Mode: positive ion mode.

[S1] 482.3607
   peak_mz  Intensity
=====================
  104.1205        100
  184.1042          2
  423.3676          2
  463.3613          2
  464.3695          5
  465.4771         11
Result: Composition C24H53NO6P+; not identified further. A better scan would help confirm this. Much of the strong signal is not assigned to this ion. tR 499 s.

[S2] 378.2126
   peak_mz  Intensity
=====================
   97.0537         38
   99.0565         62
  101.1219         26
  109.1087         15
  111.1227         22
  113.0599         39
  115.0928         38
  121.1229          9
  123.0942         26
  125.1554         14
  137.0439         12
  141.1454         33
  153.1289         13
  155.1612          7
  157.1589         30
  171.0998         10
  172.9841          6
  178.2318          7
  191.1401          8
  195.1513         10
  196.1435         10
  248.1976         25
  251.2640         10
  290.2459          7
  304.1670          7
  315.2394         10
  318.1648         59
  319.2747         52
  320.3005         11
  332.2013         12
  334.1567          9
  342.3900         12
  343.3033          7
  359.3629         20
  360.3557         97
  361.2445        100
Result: Best ion formula, uncertain: C17H32NO8+. A better scan would help confirm this. tR 519 s.

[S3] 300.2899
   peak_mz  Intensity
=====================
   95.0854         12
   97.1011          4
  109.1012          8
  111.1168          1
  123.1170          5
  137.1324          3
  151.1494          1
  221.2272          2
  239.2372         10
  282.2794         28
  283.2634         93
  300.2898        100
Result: [M+H]+ of C18H37NO2; probably Palmitoylethanolamide, CCCCCCCCCCCCCCCC(=O)NCCO or a near isomer. Likely class: Organonitrogen compounds. Estimated probability 0.75. tR 537 s.
Peaks:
- 95.0854 C7H11+
- 97.1011 C7H13+
- 109.1012 C8H13+
- 123.1170 C9H15+
- 239.2372 C16H31O+ (loss of C2H7NO)
- 282.2794 C18H36NO+ (loss of H2O)
- 283.2634 C18H35O2+ (loss of NH3)
- 300.2898 C18H38NO2+ (precursor)
Ranked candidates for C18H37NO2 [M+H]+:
- Palmitoylethanolamide, CCCCCCCCCCCCCCCC(=O)NCCO: 0.75
- 2-aminoethyl hexadecanoate, CCCCCCCCCCCCCCCC(=O)OCCN: 0.04
- something else: 0.21

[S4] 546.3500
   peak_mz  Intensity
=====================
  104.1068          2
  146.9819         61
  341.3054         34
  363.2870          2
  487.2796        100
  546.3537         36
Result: Probably LPC 18:0, C26H54NO7P, as [M+Na]+. Estimated probability 0.74. tR 530 s.
Peaks:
- 146.9819 C2H5NaO4P+
- 341.3054 C21H41O3+
- 487.2796 C23H45NaO7P+ (loss of C3H9N)
- 546.3537 C26H54NNaO7P+ (precursor)

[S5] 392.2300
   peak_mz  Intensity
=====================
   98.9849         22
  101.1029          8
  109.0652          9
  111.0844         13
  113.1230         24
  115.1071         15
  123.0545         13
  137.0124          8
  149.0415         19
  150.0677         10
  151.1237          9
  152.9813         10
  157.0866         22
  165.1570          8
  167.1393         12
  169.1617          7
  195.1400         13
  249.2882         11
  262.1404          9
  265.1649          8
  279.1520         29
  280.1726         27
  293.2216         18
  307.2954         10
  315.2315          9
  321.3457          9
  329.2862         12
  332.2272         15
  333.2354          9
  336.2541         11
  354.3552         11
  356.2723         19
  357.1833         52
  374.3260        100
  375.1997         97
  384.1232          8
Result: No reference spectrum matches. Formula: undetermined. By mass alone: 157.0866 C8H13O3+, 151.1237 C9H15N2+, 109.0652 C7H9O+. tR 521 s.

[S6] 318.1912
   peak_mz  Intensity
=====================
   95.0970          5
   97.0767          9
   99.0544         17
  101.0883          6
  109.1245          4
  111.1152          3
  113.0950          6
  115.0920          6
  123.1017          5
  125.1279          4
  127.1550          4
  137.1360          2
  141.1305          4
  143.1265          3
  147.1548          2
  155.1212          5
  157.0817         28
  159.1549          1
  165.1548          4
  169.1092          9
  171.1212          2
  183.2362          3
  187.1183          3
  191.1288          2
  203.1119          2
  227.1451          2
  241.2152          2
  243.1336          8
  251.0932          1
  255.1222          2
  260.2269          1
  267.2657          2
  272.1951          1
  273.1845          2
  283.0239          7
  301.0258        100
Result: Composition C15H28NO6+; not identified further. A better scan would help confirm this. Much of the strong signal is not assigned to this ion. tR 494 s.

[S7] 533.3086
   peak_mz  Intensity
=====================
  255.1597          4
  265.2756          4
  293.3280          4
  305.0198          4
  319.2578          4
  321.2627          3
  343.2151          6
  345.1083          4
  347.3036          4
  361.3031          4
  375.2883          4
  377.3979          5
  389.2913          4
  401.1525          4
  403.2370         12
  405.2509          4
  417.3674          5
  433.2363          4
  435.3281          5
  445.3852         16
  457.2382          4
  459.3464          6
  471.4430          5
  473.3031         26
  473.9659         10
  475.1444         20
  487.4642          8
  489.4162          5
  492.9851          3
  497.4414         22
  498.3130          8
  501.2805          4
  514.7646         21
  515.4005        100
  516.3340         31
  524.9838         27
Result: Best ion formula, uncertain: C28H46NaO8+. A better scan would help confirm this. tR 536 s.

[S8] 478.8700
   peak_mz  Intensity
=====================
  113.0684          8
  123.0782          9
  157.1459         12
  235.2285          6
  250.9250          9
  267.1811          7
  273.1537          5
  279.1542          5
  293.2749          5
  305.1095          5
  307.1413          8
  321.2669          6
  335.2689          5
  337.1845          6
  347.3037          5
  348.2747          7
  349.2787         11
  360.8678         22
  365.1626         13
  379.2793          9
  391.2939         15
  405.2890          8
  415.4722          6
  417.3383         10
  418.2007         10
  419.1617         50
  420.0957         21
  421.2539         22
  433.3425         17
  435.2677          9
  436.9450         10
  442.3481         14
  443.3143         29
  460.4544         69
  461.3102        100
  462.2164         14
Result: Likely inorganic or metal-containing ion. A better scan would help confirm this. Estimated probability 0.78. tR 517 s.

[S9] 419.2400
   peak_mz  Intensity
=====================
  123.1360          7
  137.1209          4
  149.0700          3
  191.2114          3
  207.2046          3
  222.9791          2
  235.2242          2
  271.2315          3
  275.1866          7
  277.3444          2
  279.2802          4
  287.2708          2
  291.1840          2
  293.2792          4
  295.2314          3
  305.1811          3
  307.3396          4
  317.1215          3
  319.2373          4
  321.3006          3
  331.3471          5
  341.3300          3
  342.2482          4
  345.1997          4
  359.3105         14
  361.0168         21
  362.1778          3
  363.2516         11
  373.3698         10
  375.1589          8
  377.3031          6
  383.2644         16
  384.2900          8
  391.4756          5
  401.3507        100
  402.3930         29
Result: Best ion formula, uncertain: C22H36NaO6+. tR 521 s.

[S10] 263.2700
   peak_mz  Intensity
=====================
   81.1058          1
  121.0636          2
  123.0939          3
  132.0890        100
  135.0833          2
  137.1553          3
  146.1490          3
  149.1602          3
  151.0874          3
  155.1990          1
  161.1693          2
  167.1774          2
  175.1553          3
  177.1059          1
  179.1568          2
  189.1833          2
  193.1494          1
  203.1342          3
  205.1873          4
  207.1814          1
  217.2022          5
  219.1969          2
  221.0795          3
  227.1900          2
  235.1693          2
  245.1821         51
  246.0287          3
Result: Best ion formula, uncertain: C14H35N2O2+. A better scan would help confirm this. tR 528 s.

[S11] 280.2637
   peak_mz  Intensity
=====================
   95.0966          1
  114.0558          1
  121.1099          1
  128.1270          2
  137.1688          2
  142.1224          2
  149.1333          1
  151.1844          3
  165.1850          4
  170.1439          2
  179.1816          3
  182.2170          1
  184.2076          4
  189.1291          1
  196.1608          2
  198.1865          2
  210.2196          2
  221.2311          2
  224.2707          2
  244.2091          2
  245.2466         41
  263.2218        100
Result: Composition C18H34NO+; not identified further. A better scan would help confirm this. tR 525 s.

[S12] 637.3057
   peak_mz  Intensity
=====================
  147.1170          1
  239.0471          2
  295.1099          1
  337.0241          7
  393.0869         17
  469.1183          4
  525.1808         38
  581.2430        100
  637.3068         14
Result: Best ion formula, uncertain: C33H51O8P2+. Another ion of the same compound would help confirm this. Estimated probability 0.68. tR 495 s.
Peaks:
- 337.0241 C11H15O8P2+
- 393.0869 C15H23O8P2+
- 469.1183 C21H27O8P2+
- 525.1808 C25H35O8P2+
- 581.2430 C29H43O8P2+ (loss of C4H8)
- 637.3068 C33H51O8P2+ (precursor)

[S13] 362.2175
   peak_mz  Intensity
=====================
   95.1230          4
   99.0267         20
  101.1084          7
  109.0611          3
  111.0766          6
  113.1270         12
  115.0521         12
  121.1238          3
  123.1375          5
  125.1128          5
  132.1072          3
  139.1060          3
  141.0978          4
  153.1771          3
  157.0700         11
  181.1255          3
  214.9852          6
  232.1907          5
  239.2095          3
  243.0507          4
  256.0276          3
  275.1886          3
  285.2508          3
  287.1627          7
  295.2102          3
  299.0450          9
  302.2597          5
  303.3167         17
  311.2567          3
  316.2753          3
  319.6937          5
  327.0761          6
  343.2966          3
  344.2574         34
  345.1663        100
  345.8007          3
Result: Composition C17H32NO7+; not identified further. A better scan would help confirm this. tR 512 s.

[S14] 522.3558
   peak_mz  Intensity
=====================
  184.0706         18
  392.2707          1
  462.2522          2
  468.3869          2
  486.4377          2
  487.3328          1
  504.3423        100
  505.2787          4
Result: Composition C26H53NO7P+; not identified further. A better scan would help confirm this. tR 497 s.

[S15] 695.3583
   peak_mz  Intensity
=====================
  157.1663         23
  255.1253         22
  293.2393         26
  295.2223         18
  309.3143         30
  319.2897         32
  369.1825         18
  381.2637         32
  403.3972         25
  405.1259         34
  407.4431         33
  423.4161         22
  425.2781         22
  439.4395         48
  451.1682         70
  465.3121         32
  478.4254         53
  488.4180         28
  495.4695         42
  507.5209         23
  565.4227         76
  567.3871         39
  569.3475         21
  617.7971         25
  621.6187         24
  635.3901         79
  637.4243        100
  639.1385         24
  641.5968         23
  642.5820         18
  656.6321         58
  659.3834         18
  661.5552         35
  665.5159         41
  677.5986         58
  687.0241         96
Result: Best ion formula, uncertain: C35H57N2O8P2+. Another ion of the same compound would help confirm this. tR 485 s.

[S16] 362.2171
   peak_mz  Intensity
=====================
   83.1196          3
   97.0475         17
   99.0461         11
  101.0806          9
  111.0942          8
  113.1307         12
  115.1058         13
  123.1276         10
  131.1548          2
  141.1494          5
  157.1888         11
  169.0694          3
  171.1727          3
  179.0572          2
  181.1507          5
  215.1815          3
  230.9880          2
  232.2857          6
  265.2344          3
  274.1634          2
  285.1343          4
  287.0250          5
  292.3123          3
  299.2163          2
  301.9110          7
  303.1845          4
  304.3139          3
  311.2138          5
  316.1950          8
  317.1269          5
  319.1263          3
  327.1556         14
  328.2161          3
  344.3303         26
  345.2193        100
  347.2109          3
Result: Composition C17H32NO7+; not identified further. A better scan would help confirm this. tR 535 s.

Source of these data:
Instrument: LTQ Velos ETD
Method: LC-MS/MS lipidomics positive mode
Run type: pooled QC
Dataset: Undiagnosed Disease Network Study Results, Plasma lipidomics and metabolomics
